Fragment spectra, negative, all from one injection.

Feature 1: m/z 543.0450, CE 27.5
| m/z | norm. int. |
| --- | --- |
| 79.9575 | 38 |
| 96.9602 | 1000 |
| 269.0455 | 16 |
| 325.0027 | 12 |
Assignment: Ion formula probably C21H19O15S-. (p = 0.58).

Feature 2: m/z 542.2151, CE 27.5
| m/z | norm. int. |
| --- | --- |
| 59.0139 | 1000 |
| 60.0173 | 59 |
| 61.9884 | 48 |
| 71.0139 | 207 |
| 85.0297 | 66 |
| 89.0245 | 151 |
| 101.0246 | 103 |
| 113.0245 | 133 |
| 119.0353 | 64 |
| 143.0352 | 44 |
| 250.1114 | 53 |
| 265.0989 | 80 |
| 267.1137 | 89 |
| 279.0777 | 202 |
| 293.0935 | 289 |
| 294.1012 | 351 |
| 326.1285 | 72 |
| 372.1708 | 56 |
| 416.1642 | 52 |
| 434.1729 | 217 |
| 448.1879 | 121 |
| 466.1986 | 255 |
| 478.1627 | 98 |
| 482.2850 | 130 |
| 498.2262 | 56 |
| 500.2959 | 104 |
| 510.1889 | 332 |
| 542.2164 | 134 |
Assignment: Precursor loses CH4O to 510.1889. Fragments with one fitting formula: 119.0353 C4H7O4-, 113.0245 C5H5O3-, 101.0246 C4H5O3-, 89.0245 C3H5O3-, 85.0297 C4H5O2-, 71.0139 C3H3O2-, 59.0139 C2H3O2-. Commonly read as 89.0245 (lactate), though other structures fit. Tentative formulas, best first: C27H32N3O9- (92% of fragment height). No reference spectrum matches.

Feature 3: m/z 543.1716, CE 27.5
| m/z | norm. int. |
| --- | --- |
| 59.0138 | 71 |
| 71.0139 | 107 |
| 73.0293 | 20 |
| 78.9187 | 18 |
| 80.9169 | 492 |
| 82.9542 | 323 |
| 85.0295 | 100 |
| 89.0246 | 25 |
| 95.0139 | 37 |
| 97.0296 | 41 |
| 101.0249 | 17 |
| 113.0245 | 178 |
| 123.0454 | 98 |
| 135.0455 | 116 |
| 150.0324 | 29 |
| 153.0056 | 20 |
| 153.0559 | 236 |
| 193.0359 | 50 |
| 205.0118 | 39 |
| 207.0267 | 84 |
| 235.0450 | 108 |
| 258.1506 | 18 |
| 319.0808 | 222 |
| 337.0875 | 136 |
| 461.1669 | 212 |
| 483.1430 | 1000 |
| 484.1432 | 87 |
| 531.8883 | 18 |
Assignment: Ion formula probably C24H31O14-. Some main peaks are unassigned, so the spectrum may be mixed.

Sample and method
Organism listed for the study: Scutellaria barbata
MS platform: Q Exactive
Dataset: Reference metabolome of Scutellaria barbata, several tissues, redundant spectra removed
